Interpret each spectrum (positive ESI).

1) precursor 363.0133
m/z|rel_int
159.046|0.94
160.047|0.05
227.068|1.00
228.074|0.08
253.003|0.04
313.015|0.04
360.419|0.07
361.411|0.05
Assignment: Likely inorganic or metal-containing ion. This scan alone may not settle the call. RT = 11.5 min

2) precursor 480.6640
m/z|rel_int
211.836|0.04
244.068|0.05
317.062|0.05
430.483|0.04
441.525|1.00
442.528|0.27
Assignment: Likely inorganic or metal-containing ion. RT = 11.2 min

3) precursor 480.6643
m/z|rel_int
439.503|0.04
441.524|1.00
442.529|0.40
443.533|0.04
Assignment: Likely inorganic or metal-containing ion. RT = 11.2 min

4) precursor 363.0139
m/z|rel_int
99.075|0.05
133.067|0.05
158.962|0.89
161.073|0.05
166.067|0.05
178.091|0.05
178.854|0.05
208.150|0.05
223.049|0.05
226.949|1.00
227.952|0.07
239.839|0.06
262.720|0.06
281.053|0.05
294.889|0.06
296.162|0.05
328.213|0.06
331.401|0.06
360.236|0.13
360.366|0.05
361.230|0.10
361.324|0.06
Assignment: Likely inorganic or metal-containing ion. RT = 10.4 min

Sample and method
Organism or sample type: Cyanobacteria
MS platform: maXis
Preparation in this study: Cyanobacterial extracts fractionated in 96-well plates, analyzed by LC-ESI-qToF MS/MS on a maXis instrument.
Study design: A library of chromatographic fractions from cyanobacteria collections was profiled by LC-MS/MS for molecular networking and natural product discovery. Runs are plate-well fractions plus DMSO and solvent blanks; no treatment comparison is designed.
Method: LC-ESI-qToF MS/MS, maXis
Data set: Cyanobacteria
